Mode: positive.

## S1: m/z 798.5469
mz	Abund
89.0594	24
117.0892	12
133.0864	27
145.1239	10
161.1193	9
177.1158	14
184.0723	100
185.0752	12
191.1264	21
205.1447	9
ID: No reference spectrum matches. Formula: undetermined. By mass alone: 89.0594 C4H9O2+. RT = 552 s

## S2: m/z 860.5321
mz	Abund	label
133.0882	9
184.0734	100
205.1434	7	C10H21O4+
235.1454	8
247.1509	7
264.1704	6
677.4863	8
678.4907	6
801.4648	12	C43H71NaO10P+ loss of C3H9N
860.5382	12	C46H80NNaO10P+ precursor
ID: Ion formula probably C46H80NNaO10P+. A better scan would help confirm this. Estimated probability 0.72. RT = 534 s

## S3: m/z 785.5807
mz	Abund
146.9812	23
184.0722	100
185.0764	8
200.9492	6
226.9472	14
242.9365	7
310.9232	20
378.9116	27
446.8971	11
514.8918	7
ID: A weak lead: PE 38:4, C43H78NO8P, [M+NH4]+. Another ion of the same compound would help confirm this. Estimated probability 0.50. RT = 792 s

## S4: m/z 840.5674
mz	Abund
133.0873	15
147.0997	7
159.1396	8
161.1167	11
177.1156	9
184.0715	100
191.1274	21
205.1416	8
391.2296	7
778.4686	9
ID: Ion formula probably C46H83NO10P+. RT = 559 s

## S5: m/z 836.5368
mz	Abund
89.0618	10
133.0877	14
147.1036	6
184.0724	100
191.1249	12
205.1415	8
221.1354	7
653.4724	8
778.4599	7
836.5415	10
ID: Likely the lipid PC 38:7;O2 (C46H78NO10P, [M+H]+). Estimated probability 0.75. RT = 566 s

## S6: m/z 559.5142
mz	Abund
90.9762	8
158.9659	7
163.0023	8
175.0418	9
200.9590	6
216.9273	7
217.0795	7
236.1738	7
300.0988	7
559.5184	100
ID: Ion formula probably C34H68N2NaO2+. Another ion of the same compound would help confirm this. RT = 644 s

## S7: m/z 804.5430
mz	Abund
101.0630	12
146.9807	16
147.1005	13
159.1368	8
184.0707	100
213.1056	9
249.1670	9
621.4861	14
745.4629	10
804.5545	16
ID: Ion formula probably C46H79NO8P+. RT = 555 s

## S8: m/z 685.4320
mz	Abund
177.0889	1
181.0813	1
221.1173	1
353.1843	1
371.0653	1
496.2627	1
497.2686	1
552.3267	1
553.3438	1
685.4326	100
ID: Ion formula probably C42H63NaO4P+. Another ion of the same compound would help confirm this. RT = 719 s

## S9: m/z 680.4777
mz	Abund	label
439.1960	10
495.2641	80	C30H40O4P+
496.2643	18	C29H39NO4P+
551.3272	100	C34H48O4P+
552.3290	39
607.3882	77	C38H56O4P+ loss of C4H11N
608.3923	29
609.3901	10
663.4509	34	C42H64O4P+ loss of NH3
664.4531	13
ID: Likely Tris(2,4-di-tert-butylphenyl)phosphate, CC(C)(C)c1ccc(OP(=O)(Oc2ccc(C(C)(C)C)cc2C(C)(C)C)Oc2ccc(C(C)(C)C)cc2C(C)(C)C)c(C(C)(C)C)c1 (C42H63O4P, [M+NH4]+). Likely class: Organic phosphoric acids and derivatives. Estimated probability 0.79. RT = 722 s.
Chance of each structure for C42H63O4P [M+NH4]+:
- Tris(2,4-di-tert-butylphenyl)phosphate, CC(C)(C)c1ccc(OP(=O)(Oc2ccc(C(C)(C)C)cc2C(C)(C)C)Oc2ccc(C(C)(C)C)cc2C(C)(C)C)c(C(C)(C)C)c1 (0.79)
- something else (0.21)

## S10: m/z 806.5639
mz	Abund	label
146.9826	49
184.0721	100
226.9504	14
621.4771	13
623.4988	19
625.5087	10
627.5269	10
746.4922	11	C43H71O8P+•
748.4798	9
804.5552	9
ID: Likely the lipid PC 38:6 (C46H80NO8P, [M+H]+). Estimated probability 0.75. RT = 789 s

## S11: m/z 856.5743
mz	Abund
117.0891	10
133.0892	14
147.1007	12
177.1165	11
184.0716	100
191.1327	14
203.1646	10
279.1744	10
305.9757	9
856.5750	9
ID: Ion formula probably C50H83NO8P+. A better scan would help confirm this. RT = 561 s

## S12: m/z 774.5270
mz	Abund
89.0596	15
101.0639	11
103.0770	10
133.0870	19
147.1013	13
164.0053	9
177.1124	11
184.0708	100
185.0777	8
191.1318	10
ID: Ion formula probably C41H77NO10P+. A better scan would help confirm this. RT = 538 s

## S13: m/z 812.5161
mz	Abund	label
86.0984	7
146.9816	19
184.0719	100
203.1760	6
226.9479	8
628.5482	7	C44H70NO+
671.5085	16	C45H67O4+
752.5416	7
810.6116	8
812.5113	27
ID: Ion formula C47H75NO8P+; adduct and structure open. Likely class: Glycerophospholipids. A better scan would help confirm this. Estimated probability 0.95. RT = 790 s

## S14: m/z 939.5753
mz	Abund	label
133.0878	5
145.1248	8
161.1202	7
171.1008	5	C9H15O3+
191.1267	7
193.0858	6	C11H13O3+
460.2973	10
481.2829	100
482.2836	44
483.2913	5
ID: Tentatively bis(2,4-ditert-butylphenyl) hydrogen phosphite, CC(C)(C)c1ccc(OP(O)Oc2ccc(C(C)(C)C)cc2C(C)(C)C)c(C(C)(C)C)c1 (C28H43O3P, [2M+Na]+). Likely class: Benzene and substituted derivatives. Another ion of the same compound would help confirm this. Estimated probability 0.53. RT = 582 s

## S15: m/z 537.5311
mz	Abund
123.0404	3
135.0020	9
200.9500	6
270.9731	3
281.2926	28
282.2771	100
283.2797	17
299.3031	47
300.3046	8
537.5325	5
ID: Ion formula C34H69N2O2+; adduct and structure open. A better scan would help confirm this. RT = 610 s

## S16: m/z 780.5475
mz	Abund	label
101.0596	21	C5H9O2+
133.0853	27
146.9816	96
177.1124	22
184.0732	100
191.1310	27	C12H17NO+•
205.1434	21	C10H21O4+
597.4839	27
722.4764	22	C40H69NO8P+ loss of C4H10
780.5557	33	C44H79NO8P+ precursor
ID: Likely the lipid PC 36:5 (C44H78NO8P, [M+H]+). Estimated probability 0.85. RT = 597 s

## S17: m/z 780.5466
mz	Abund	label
86.0980	5
103.0789	8
133.0872	7
146.9825	36	C2H5NaO4P+
147.1016	5	C7H15O3+
184.0724	100
597.4802	18
598.4838	6
721.4791	10	C39H71NaO8P+ loss of C3H9N
780.5485	10	C42H80NNaO8P+ precursor
ID: Ion formula probably C42H80NNaO8P+. Likely class: Glycerophospholipids. Estimated probability 0.62. RT = 565 s

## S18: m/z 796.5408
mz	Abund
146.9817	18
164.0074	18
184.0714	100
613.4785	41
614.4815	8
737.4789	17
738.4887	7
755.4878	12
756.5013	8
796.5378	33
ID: Ion formula probably C44H79NO9P+. RT = 791 s

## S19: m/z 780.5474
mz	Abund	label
146.9819	100	C2H5NaO4P+
184.0723	85
575.5056	22
597.4854	62
598.4892	14
601.4998	10
721.4694	33
722.4775	30	C38H70NNaO8P+ loss of C4H10
725.5016	8
780.5540	62	C42H80NNaO8P+ precursor
ID: A weak lead: PC 34:2, C42H80NO8P, [M+Na]+. Estimated probability 0.59. RT = 787 s

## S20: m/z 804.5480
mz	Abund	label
146.9845	14	C4H4O4P+
147.1012	7	C7H15O3+
184.0728	100
185.0739	6
599.4963	7
621.4846	21
622.4949	8
745.4738	14
746.4684	12
804.5477	24	C46H79NO8P+ precursor
ID: Likely the lipid PC 38:7 (C46H78NO8P, [M+H]+). Estimated probability 0.82. RT = 525 s

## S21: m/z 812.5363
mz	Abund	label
146.9805	13	C3HNO6+•
184.0718	100
185.0748	10
629.4694	90
630.4767	39
631.4708	8
753.4641	78	C39H71NaO10P+ loss of C3H9N
754.4673	36
755.4688	10
812.5394	86	C42H80NNaO10P+ precursor
ID: Ion formula probably C42H80NNaO10P+. Likely class: Glycerophospholipids. Estimated probability 0.62. RT = 526 s

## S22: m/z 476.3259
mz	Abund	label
135.0016	8
184.8865	8
235.0502	32
236.0554	7
291.1132	76	C16H20O3P+
292.1188	16
347.1754	100	C20H28O3P+
348.1783	15
403.2382	10	C24H36O3P+ loss of C4H11N
404.2393	4
ID: Tentatively bis(2,4-ditert-butylphenyl) hydrogen phosphite, CC(C)(C)c1ccc(OP(O)Oc2ccc(C(C)(C)C)cc2C(C)(C)C)c(C(C)(C)C)c1 (C28H43O3P, [M+NH4]+). Likely class: Benzene and substituted derivatives. Estimated probability 0.56. RT = 582 s.
Chance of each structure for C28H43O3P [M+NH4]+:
- bis(2,4-ditert-butylphenyl) hydrogen phosphite, CC(C)(C)c1ccc(OP(O)Oc2ccc(C(C)(C)C)cc2C(C)(C)C)c(C(C)(C)C)c1 (0.56)
- something else (0.44)

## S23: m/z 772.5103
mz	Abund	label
89.0620	14
131.1056	6	C7H15O2+
133.0880	14
147.1039	6
161.1148	7
184.0720	100
185.0769	8
191.1238	8
235.1521	7
418.2384	7
ID: A weak lead: PS 35:3, C41H74NO10P, [M+H]+. Estimated probability 0.58. RT = 549 s

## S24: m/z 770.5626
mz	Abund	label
89.0630	14
135.0026	11
147.0981	9
177.1191	11
184.0721	100
185.0743	12
191.1299	15	C12H17NO+•
213.1150	9
235.1590	7
289.2471	7
ID: Ion formula probably C43H81NO8P+. Likely class: Glycerophospholipids. Estimated probability 0.83. RT = 542 s

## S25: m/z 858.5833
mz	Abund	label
104.1134	6
129.0927	9
133.0840	11
145.1226	7	C8H17O2+
147.0982	9
184.0724	100
191.1272	9	C9H19O4+
270.9785	6
285.1244	6	C14H22O4P+
856.5616	11
ID: Ion formula probably C46H85NO11P+. Estimated probability 0.66. RT = 551 s

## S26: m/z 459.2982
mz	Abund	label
147.1159	24	C11H15+
235.0516	100	C12H12O3P+
236.0578	15
237.0524	8
253.0620	7
291.1138	54	C16H20O3P+
292.1180	15
347.1740	43
348.1754	6
403.2274	8
ID: Ion formula probably C28H44O3P+. Another ion of the same compound would help confirm this. Estimated probability 0.79. RT = 582 s

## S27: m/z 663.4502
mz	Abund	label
311.2994	13
439.2049	33	C26H32O4P+
495.2093	12
495.2638	100	C30H40O4P+
496.2658	40
551.3270	68	C34H48O4P+
552.3204	22
607.3792	31
608.3757	9
661.4827	9
ID: Tentatively Tris(2,4-di-tert-butylphenyl)phosphate, CC(C)(C)c1ccc(OP(=O)(Oc2ccc(C(C)(C)C)cc2C(C)(C)C)Oc2ccc(C(C)(C)C)cc2C(C)(C)C)c(C(C)(C)C)c1 (C42H63O4P, [M+H]+). Likely class: Organic phosphoric acids and derivatives. Estimated probability 0.62. RT = 723 s.
Chance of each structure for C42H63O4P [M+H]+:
- Tris(2,4-di-tert-butylphenyl)phosphate, CC(C)(C)c1ccc(OP(=O)(Oc2ccc(C(C)(C)C)cc2C(C)(C)C)Oc2ccc(C(C)(C)C)cc2C(C)(C)C)c(C(C)(C)C)c1 (0.62)
- tris(2,6-ditert-butylphenyl) phosphate, CC(C)(C)c1cccc(C(C)(C)C)c1OP(=O)(Oc1c(C(C)(C)C)cccc1C(C)(C)C)Oc1c(C(C)(C)C)cccc1C(C)(C)C (0.03)
- something else (0.35)

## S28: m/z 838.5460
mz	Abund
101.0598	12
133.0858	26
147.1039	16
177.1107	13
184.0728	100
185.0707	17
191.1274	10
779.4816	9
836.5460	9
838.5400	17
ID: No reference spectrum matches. Formula: undetermined. RT = 564 s

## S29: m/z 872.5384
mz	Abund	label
103.0813	10
123.0845	7
131.1122	7
184.0712	100
185.0758	9
191.1299	10
206.1479	11
235.1492	8	C18H19+
805.5687	8
817.4664	8
ID: Ion formula probably C47H80NNaO10P+. Another ion of the same compound would help confirm this. Estimated probability 0.84. RT = 525 s

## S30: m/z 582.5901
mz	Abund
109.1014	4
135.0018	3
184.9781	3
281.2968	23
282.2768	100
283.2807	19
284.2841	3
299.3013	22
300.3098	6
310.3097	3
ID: Ion formula probably C36H76N3O2+. A better scan would help confirm this. RT = 614 s

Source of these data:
Organism: Mus musculus
MS platform: maXis 4G
Treatment: vehicle
Material: blood
Extract: methanol-water (7:3)
Project: Bile acids gavage experiment
